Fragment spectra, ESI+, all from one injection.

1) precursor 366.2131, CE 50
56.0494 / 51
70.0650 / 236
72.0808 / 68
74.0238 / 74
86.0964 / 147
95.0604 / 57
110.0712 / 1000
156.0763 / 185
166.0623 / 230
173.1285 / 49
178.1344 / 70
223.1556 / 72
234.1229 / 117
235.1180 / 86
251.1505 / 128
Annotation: [M+H]+ of C17H27N5O4; a weak lead is CCC(C)C(NC(=O)C(Cc1cnc[nH]1)NC(=O)C1CCCN1)C(=O)O or something close to it. Likely class: Carboxylic acids and derivatives. RT 8.7 min.
Peaks: 56.0494 C3H6N+ | 70.0650 C4H8N+ | 72.0808 C4H10N+ | 74.0238 C2H4NO2+ | 86.0964 C5H12N+ | 95.0604 C5H7N2+ | 110.0712 C5H8N3+ | 156.0763 C6H10N3O2+ | 166.0623 C9H10O3+• | 173.1285 C8H17N2O2+ (loss of C9H11N3O2) | 178.1344 C10H16N3+ (loss of C7H12N2O4) | 223.1556 C11H19N4O+ (loss of C6H9NO3) | 234.1229 C12H16N3O2+ (loss of C5H12N2O2) | 235.1180 C11H15N4O2+ (loss of C6H13NO2) | 251.1505 C12H19N4O2+ (loss of C5H9NO2)
Ranked candidates for C17H27N5O4 [M+H]+: 29% CC(C)CC(NC(=O)C(Cc1cnc[nH]1)NC(=O)C1CCCN1)C(=O)O | 14% CCC(C)C(NC(=O)C(Cc1cnc[nH]1)NC(=O)C1CCCN1)C(=O)O | 57% none of these

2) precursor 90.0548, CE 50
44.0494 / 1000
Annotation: Ion C3H8NO2+, likely [M+H]+ of C3H7NO2; structure open. RT 8.7 min.
Peaks: 44.0494 C2H6N+ (loss of CH2O2)
Ranked candidates for C3H7NO2 [M+H]+: 34% Alanine, CC(N)C(=O)O | 4% beta-Alanine, NCCC(=O)O | 4% Sarcosine, CNCC(=O)O | 58% none of these

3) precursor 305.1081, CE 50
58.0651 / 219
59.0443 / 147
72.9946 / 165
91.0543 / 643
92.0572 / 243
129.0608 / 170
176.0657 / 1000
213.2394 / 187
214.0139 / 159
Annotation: Precursor loses C5H7NO3 to 176.0657. Low-mass fragments fit 91.0543 C7H7+, 58.0651 C3H8N+. RT 8.7 min.

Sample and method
Mass spectrometer: Thermo Orbitrap Exploris 240
Sample: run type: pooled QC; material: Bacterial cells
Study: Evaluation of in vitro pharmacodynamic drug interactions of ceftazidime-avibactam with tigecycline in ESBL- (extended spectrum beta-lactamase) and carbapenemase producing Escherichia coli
